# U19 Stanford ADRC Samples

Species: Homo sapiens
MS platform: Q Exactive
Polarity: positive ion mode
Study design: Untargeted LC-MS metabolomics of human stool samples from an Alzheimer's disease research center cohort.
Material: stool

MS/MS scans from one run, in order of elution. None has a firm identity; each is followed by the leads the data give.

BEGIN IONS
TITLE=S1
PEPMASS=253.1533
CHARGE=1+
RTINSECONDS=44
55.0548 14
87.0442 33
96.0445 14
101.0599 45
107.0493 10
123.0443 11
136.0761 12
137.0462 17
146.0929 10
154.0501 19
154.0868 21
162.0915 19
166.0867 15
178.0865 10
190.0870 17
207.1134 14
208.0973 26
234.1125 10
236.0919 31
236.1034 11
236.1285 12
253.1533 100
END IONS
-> Ion C11H22N2NaO3+, likely [M+Na]+ of C11H22N2O3; structure open. Likely class: Carboxylic acids and derivatives. A better scan would help confirm this.

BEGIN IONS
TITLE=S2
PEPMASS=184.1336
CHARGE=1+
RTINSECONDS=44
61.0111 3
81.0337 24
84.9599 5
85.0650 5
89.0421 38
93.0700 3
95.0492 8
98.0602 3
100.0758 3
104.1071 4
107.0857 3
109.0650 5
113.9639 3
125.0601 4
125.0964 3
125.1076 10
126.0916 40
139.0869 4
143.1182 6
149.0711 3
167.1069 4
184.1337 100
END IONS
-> Assigned ions: 126.0916 C7H12NO+, 95.0492 C6H7O+, 81.0337 C5H5O+. Best ion formula, uncertain: C10H18NO2+.

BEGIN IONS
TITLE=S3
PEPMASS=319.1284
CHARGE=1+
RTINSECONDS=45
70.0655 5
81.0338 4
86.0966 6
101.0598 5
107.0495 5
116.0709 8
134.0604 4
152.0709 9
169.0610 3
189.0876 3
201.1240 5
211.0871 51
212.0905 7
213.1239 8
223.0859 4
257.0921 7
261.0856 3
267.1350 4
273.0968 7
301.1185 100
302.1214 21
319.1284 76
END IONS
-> Losses from the precursor: H2O to 301.1185. Ion C16H19N2O5+, likely [M+H]+ of C16H18N2O5; structure open. A better scan would help confirm this.
Possible structures for C16H18N2O5 [M+H]+ (probability): 1-(9H-pyrido[3,4-b]indol-1-yl)pentane-1,2,3,4,5-pentol, OCC(O)C(O)C(O)C(O)c1nccc2c1[nH]c1ccccc12 (in silico): 0.08; OCc1cc2c([nH]c3ccccc32)c(C(O)C(O)C(O)CO)n1: 0.04; 1-(1H-perimidin-2-yl)pentane-1,2,3,4,5-pentol, OCC(O)C(O)C(O)C(O)C1=Nc2cccc3cccc(c23)N1: 0.03; something else: 0.85

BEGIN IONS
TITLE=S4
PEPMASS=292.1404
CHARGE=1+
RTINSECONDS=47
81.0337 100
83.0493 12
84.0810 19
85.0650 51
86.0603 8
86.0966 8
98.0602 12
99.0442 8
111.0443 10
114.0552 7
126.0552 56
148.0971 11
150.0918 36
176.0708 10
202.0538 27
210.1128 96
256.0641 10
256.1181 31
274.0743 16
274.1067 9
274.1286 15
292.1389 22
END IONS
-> Fragment formulas: 210.1128 C11H16NO3+, 126.0552 C6H8NO2+, 85.0650 C5H9O+, 81.0337 C5H5O+. Ion C12H22NO7+, likely [M+H]+ of C12H21NO7; structure open.

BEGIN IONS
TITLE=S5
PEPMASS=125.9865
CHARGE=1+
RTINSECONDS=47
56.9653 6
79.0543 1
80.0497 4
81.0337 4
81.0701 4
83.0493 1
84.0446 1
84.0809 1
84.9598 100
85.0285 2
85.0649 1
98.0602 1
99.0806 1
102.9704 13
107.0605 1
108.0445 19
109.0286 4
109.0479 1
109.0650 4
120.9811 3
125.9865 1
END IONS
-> Reads as calcium adduct ion (CaC3H4NO2+).

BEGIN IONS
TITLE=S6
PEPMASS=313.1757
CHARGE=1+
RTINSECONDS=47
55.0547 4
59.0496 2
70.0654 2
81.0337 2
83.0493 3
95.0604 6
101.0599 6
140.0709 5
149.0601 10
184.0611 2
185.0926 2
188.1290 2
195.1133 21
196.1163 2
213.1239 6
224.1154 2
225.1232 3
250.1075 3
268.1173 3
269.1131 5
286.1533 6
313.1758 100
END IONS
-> Losses from the precursor: C2H7N to 268.1173. Best ion formula, uncertain: C15H25N2O5+. A better scan would help confirm this.

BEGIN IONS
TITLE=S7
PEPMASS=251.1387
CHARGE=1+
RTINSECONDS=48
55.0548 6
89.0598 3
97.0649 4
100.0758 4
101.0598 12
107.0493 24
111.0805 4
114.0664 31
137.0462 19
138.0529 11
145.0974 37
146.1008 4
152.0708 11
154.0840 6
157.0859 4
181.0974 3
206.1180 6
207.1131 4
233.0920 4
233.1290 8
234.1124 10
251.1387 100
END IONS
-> Losses from the precursor: NH3 to 234.1124, H2O to 233.1290, CH3NO to 206.1180. Best ion formula, uncertain: C13H19N2O3+. A better scan would help confirm this.
Possible structures for C13H19N2O3 [M]+ (probability): O=C(O)CNC(=O)CCCCC[n+]1ccccc1 (in silico): 0.13; something else: 0.87

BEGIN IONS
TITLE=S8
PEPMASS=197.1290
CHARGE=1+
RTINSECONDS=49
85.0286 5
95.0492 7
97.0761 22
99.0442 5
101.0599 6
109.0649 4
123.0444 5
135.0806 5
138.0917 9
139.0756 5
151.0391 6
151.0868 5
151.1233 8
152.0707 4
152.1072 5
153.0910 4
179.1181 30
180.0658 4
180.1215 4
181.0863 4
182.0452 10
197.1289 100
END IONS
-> Losses from the precursor: H2O to 179.1181, CH3NO to 152.1072, CH2O2 to 151.1233, C2H6O to 151.0868. Ion C10H17N2O2+, likely [M+NH4]+ of C10H13NO2; structure open. A better scan would help confirm this.

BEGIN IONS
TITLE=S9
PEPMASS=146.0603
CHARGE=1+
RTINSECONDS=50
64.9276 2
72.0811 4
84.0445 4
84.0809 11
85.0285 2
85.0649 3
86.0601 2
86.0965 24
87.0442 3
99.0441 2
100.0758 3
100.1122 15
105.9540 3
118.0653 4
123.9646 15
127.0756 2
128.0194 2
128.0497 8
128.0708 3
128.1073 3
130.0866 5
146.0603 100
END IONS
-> Losses from the precursor: H2O to 128.0497, CO to 118.0653. Assigned ions: 128.0497 C9H6N+, 118.0653 C8H8N+. Best ion formula, uncertain: C9H8NO+.

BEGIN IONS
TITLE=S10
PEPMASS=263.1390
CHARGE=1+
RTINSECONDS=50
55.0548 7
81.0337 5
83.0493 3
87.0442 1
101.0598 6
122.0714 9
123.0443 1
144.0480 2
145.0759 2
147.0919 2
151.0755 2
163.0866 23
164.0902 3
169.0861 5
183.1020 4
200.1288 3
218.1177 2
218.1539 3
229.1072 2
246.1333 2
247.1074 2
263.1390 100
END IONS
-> Best ion formula, uncertain: C14H19N2O3+. A better scan would help confirm this.

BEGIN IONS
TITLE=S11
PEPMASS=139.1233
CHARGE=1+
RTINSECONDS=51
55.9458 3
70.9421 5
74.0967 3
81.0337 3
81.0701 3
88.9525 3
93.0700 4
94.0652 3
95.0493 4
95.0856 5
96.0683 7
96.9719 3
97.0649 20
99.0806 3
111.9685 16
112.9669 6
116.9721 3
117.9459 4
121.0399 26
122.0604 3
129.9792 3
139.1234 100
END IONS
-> Losses from the precursor: C2H7N to 94.0652. Best ion formula, uncertain: C8H15N2+. The call may need more than this one scan.

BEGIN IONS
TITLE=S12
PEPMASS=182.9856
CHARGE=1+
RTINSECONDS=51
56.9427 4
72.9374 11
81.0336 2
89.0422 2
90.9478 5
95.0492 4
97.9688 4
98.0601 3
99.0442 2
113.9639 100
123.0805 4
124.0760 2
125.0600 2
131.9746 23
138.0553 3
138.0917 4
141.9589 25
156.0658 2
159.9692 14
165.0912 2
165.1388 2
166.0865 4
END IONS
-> Reads as inorganic or metal-containing ion.

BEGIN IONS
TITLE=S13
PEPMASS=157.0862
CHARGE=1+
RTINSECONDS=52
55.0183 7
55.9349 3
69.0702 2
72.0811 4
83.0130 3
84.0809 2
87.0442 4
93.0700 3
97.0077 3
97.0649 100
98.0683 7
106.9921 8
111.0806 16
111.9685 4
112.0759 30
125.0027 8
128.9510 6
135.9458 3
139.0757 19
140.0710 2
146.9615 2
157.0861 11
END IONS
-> Losses from the precursor: H2O to 139.0757, CH2O2 to 111.0806, C2H4O2 to 97.0649. Ion C8H13O3+, likely [M+H]+ of C8H12O3; structure open. A better scan would help confirm this.

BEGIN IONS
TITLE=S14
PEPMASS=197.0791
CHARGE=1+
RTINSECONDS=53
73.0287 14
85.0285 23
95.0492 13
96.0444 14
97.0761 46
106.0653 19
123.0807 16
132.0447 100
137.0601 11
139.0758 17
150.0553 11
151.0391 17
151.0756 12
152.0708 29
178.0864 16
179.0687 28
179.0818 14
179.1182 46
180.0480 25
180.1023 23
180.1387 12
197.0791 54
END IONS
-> Losses from the precursor: H2O to 179.0687. Best ion formula, uncertain: C8H14NaO4+. A better scan would help confirm this.

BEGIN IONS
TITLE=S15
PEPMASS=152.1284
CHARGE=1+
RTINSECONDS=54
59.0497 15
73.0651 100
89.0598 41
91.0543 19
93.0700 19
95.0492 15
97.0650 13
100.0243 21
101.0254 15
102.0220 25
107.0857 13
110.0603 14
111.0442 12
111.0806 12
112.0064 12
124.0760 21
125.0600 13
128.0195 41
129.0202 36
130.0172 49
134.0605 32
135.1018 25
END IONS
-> Losses from the precursor: NH3 to 135.1018. Main product ions: 135.1018 C6H15O3+, 89.0598 C4H9O2+, 73.0651 C4H9O+, 59.0497 C3H7O+. [M+NH4]+ of C6H14O3; best candidate, uncertain: 2-(2-Ethoxyethoxy)ethanol, CCOCCOCCO.
